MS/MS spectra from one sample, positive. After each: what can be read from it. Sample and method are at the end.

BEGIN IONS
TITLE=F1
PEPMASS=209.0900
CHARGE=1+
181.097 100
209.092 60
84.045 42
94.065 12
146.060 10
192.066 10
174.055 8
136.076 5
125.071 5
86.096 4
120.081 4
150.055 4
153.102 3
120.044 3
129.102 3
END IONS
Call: Low-mass fragments fit 94.065 C6H8N+, 84.045 C4H6NO+. Commonly read as 84.045 (glutamate or glutamine fragment), though other structures fit. No confident formula. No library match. tR 0.6 min.

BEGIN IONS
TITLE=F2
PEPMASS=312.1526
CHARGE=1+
312.154 100 precursor
284.092 29
215.140 27 C10H19N2O3+ loss of C2H4NNaO2
302.102 17
156.077 17 C6H10N3O2+
241.116 16 C9H18N2NaO4+ loss of C3H5NO
180.088 14
110.071 12 C5H8N3+
102.055 10 C4H8NO2+
183.113 9 C9H15N2O2+
266.082 4
211.107 4 C10H15N2O3+
195.112 4 C10H15N2O2+
84.045 3 C4H6NO+
142.047 3 C4H9NNaO3+
163.123 3 C10H15N2+
130.050 2 C5H8NO3+
120.891 2
END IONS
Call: Likely formula C12H23N3O5 ([M+Na]+, ion C12H23N3NaO5+). This ion alone may not settle the call. (p = 0.91). tR 0.6 min.

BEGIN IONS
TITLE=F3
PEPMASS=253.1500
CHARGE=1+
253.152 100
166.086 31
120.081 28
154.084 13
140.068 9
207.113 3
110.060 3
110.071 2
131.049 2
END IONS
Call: Ion formula probably C8H21N4O5+. Possibly formed in the source. tR 1.2 min.

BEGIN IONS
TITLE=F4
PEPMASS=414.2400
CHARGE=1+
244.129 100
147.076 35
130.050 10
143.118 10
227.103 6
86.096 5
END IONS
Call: Low-mass fragments fit 147.076 C5H11N2O3+, 130.050 C5H8NO3+, 86.096 C5H12N+. Formula candidates: C23H32N3O4+ (83% of fragment height). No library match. tR 1.4 min.

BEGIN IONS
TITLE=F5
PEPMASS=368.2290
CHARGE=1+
110.071 100 C5H8N3+
237.135 74 C11H17N4O2+
166.061 61 C7H8N3O2+
269.161 45 C12H21N4O3+ loss of C5H9NO
251.150 44 C12H19N4O2+
209.140 27 C10H17N4O+
255.145 26 C11H19N4O3+
368.230 25 precursor
220.108 25 C11H14N3O2+
234.123 18 C12H16N3O2+
86.097 18 C5H12N+
269.111 17 C10H15N5O4+•
223.156 17 C11H19N4O+
156.077 16 C6H10N3O2+
164.118 12 C9H14N3+
138.066 10 C6H8N3O+
178.134 6 C10H16N3+
270.144 4 C12H20N3O4+ loss of C5H10N2
END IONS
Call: Tentatively CC(C)CC(NC(=O)C(Cc1cnc[nH]1)NC(=O)C(N)C(C)C)C(=O)O or a related isomer (C17H29N5O4, [M+H]+). Likely class: Polypeptides. (p = 0.52). tR 1.4 min.
Structure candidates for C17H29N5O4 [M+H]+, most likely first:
CCC(C)C(NC(=O)C(Cc1cnc[nH]1)NC(=O)C(N)C(C)C)C(=O)O 0.12
CC(C)CC(NC(=O)C(Cc1cnc[nH]1)NC(=O)C(N)C(C)C)C(=O)O 0.12
other 0.76

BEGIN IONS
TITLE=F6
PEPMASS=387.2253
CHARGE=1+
229.155 100 C11H21N2O3+
131.082 10 C5H11N2O2+
86.097 7 C5H12N+
318.083 6
288.203 6
217.119 4 C9H17N2O4+
346.079 4
274.188 2
END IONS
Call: Likely formula C17H30N4O6 ([M+H]+, ion C17H31N4O6+). (p = 0.82). tR 1.5 min.

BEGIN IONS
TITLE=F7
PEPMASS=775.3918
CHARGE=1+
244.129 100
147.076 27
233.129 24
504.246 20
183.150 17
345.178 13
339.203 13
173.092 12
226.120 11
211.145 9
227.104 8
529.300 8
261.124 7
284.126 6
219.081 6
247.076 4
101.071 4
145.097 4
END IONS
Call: Low-mass fragments fit 173.092 C7H13N2O3+, 147.076 C5H11N2O3+. No confident formula. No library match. tR 2.0 min.

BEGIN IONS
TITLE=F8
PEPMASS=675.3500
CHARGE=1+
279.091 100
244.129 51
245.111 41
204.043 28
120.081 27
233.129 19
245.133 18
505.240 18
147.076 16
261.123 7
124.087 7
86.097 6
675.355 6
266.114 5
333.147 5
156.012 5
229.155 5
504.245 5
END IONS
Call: Low-mass fragments fit 147.076 C5H11N2O3+, 120.081 C8H10N+, 86.097 C5H12N+. Commonly read as 120.081 (phenylalanine immonium), though other structures fit. No confident formula. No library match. tR 2.0 min.

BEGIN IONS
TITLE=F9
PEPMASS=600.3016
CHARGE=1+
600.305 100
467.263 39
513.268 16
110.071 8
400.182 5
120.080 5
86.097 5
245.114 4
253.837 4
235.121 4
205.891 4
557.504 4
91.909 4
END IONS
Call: Low-mass fragments fit 120.080 C8H10N+, 86.097 C5H12N+. No confident formula. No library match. tR 2.1 min.

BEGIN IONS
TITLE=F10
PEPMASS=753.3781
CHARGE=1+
226.119 100 C10H16N3O3+
472.240 48
115.087 46 C5H11N2O+
355.161 46
198.124 13 C9H16N3O2+
86.097 11 C5H12N+
455.214 11
636.298 8 C28H42N7O10+
396.224 8
258.108 8 C10H16N3O5+
118.086 7 C5H12NO2+
338.134 7
507.257 6
357.177 6
454.230 6
327.166 5
240.098 4
241.082 4 C10H13N2O5+
END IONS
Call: Likely formula C33H52N8O12 ([M+H]+, ion C33H53N8O12+). (p = 0.88). tR 2.4 min.

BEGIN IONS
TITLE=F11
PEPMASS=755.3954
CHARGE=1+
229.155 100 C11H21N2O3+
212.103 69 C9H14N3O3+
440.249 51
86.097 49 C5H12N+
243.134 17 C11H19N2O4+
184.108 13 C8H14N3O2+
301.153 13
167.082 8 C8H11N2O2+
195.077 6 C9H11N2O3+
226.118 5 C10H16N3O3+
229.133 5 C14H17N2O+
183.148 5
406.818 5
272.800 4
215.140 4
120.081 4
209.185 4
256.972 3
END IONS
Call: Likely formula C33H54N8O12 ([M+H]+, ion C33H55N8O12+). A better scan would help confirm this. (p = 0.84). tR 2.5 min.

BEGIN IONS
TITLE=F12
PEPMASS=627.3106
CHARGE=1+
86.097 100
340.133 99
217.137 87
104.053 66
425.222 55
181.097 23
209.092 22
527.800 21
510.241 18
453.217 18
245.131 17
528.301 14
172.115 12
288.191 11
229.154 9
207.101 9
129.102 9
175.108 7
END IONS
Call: Low-mass fragments fit 86.097 C5H12N+. Commonly read as 86.097 (leucine or isoleucine immonium), though other structures fit. No confident formula. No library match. tR 2.8 min.

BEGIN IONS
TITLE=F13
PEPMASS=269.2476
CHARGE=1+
109.101 100 C8H13+
123.117 65 C9H15+
137.132 38 C10H17+
83.086 35 C6H11+
95.086 28 C7H11+
191.180 25 C14H23+ loss of C3H10O2
149.133 25
107.086 25 C8H11+
135.117 24 C10H15+
121.101 24 C9H13+
163.148 23
81.070 21 C6H9+
269.248 21 precursor
127.112 20 C8H15O+
97.101 11 C7H13+
151.148 10 C11H19+
111.117 10 C8H15+
233.227 7 C17H29+ loss of 2 H2O
END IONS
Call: Likely formula C17H32O2 ([M+H]+, ion C17H33O2+). (p = 0.84). tR 5.3 min.
Structure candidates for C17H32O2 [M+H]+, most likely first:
CC(O)CC1C(C)(O)CCC2C(C)(C)CCCC21C 0.16
other 0.84

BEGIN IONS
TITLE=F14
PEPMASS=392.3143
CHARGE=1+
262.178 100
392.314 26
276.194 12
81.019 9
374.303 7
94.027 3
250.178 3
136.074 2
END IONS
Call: Formula candidates: C22H43NNaO3+ (84% of fragment height). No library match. tR 5.5 min.

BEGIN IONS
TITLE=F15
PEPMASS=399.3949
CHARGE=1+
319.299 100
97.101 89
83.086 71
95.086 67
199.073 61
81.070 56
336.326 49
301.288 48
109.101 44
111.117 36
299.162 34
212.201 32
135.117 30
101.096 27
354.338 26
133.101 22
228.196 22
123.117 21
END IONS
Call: Precursor loses C2H7N to 354.338. Low-mass fragments fit 135.117 C10H15+, 133.101 C10H13+, 123.117 C9H15+, 111.117 C8H15+, 109.101 C8H13+, 101.096 C6H13O+, 97.101 C7H13+, 95.086 C7H11+, 83.086 C6H11+, 81.070 C6H9+. Formula candidates: C24H51N2O2+ (76% of fragment height). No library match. tR 5.7 min.

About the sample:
Instrument: Q Exactive
Preparation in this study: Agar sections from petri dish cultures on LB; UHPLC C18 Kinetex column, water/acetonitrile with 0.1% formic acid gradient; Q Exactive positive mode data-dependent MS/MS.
Medium: LB agar
Run type: medium control
Dataset: Pseud Bac timecourse 2
